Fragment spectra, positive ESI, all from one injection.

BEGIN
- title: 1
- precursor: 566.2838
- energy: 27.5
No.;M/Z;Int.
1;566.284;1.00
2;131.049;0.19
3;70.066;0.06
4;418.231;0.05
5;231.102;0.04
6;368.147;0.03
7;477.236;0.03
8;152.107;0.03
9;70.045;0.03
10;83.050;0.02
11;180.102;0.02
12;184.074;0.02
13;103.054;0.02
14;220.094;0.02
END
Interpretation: Fragments with one fitting formula: 152.107 C9H14NO+, 103.054 C8H7+, 83.050 C5H7O+.

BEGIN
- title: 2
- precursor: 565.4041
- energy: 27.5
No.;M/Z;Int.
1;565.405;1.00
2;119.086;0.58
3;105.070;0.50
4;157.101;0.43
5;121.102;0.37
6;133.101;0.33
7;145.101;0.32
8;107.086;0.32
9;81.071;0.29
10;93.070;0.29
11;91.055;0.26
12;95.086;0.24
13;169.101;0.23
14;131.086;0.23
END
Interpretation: [M+H]+ of C40H52O2; a weak lead is CC(C#CC1=C(C)CC(O)CC1(C)C)=CC=CC(C)=CC=CC=C(C)C=CC=C(C)C#CC1C(C)=CC(O)CC1(C)C or something close to it.
Structure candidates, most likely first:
  0.05 violaxanthin, CC(C=CC=C(C)C=CC12OC1(C)CC(O)CC2(C)C)=CC=CC=C(C)C=CC=C(C)C=CC12OC1(C)CC(O)CC2(C)C as [M+H-2H2O]+
  0.05 CC(C#CC1=C(C)CC(O)CC1(C)C)=CC=CC(C)=CC=CC=C(C)C=CC=C(C)C#CC1C(C)=CC(O)CC1(C)C as [M+H]+
  0.90 not listed
Fragment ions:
  81.071 = C6H9+
  91.055 = C7H7+
  93.070 = C7H9+
  95.086 = C7H11+
  105.070 = C8H9+
  107.086 = C8H11+
  119.086 = C9H11+
  121.102 = C9H13+
  131.086 = C10H11+
  133.101 = C10H13+
  145.101 = C11H13+
  157.101 = C12H13+
  169.101 = C13H13+
  565.405 = C40H53O2+ precursor

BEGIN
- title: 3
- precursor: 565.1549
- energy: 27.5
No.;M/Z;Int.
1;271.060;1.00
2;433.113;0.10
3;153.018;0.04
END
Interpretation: [M+H]+ of C26H28O14; a weak lead is Apiin, O=c1cc(-c2ccc(O)cc2)oc2cc(OC3OC(CO)C(O)C(O)C3OC3OCC(O)(CO)C3O)cc(O)c12 or something close to it.
Structure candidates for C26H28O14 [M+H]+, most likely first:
  0.42 Apiin, O=c1cc(-c2ccc(O)cc2)oc2cc(OC3OC(CO)C(O)C(O)C3OC3OCC(O)(CO)C3O)cc(O)c12
  0.06 O=c1cc(-c2ccc(O)cc2)oc2cc(OC3OC(CO)C(OC4OCC(O)(CO)C4O)C(O)C3O)cc(O)c12
  0.52 not listed
Fragment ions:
  271.060 = C15H11O5+
  433.113 = C21H21O10+ (loss of C5H8O4)

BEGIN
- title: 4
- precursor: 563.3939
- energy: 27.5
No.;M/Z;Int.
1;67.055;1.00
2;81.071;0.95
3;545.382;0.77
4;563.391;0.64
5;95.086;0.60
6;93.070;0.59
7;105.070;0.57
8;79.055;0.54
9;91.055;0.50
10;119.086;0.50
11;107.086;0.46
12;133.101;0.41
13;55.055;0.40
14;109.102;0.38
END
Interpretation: Fragments with one fitting formula: 133.101 C10H13+, 119.086 C9H11+, 109.102 C8H13+, 107.086 C8H11+, 105.070 C8H9+, 95.086 C7H11+, 93.070 C7H9+, 91.055 C7H7+, 81.071 C6H9+, 79.055 C6H7+. Commonly read as 91.055 (benzyl or tropylium), though other structures fit.

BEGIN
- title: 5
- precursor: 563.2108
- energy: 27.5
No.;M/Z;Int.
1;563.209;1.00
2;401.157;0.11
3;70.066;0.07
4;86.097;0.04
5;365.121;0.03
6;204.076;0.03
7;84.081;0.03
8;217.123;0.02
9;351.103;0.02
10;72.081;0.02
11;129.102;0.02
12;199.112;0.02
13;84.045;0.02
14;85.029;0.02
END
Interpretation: Fragments with one fitting formula: 129.102 C6H13N2O+, 85.029 C4H5O2+, 84.081 C5H10N+, 84.045 C4H6NO+, 72.081 C4H10N+. Commonly read as 84.081 (lysine or pipecolate immonium), 84.045 (glutamate or glutamine fragment), though other structures fit.

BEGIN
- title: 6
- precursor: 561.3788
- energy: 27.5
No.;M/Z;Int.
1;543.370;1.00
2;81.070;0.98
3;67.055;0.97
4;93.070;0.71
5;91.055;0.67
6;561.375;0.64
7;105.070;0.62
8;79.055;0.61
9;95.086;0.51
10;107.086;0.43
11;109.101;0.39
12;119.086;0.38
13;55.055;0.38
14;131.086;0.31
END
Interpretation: Losses from the precursor: H2O to 543.370. Fragments with one fitting formula: 131.086 C10H11+, 119.086 C9H11+, 109.101 C8H13+, 107.086 C8H11+, 105.070 C8H9+, 95.086 C7H11+, 93.070 C7H9+, 91.055 C7H7+, 81.070 C6H9+, 79.055 C6H7+. Commonly read as 91.055 (benzyl or tropylium), though other structures fit.

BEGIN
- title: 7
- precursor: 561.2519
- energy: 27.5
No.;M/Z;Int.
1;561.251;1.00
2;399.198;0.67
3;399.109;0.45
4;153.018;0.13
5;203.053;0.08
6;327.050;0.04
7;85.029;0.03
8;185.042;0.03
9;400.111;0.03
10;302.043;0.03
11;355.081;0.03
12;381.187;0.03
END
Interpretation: Best ion formula, uncertain: C24H42NaO13+.

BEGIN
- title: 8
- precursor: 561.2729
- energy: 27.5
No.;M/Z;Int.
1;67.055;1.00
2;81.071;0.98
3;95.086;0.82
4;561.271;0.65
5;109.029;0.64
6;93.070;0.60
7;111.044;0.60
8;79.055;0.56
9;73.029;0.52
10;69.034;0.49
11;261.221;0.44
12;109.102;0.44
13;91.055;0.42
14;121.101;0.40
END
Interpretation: Best ion formula, uncertain: C27H45O10S+.
Fragment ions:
  67.055 = C5H7+
  69.034 = C4H5O+
  73.029 = C3H5O2+
  79.055 = C6H7+
  81.071 = C6H9+
  91.055 = C7H7+
  93.070 = C7H9+
  95.086 = C7H11+
  109.029 = C6H5O2+
  109.102 = C8H13+
  111.044 = C6H7O2+
  121.101 = C9H13+
  261.221 = C18H29O+
  561.271 = C27H45O10S+ precursor

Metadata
Source given for the study: Taraxacum mongolicum
MS platform: Q Exactive
Dataset: Reference metabolome of Taraxacum mongolicum, several tissues, redundant spectra removed
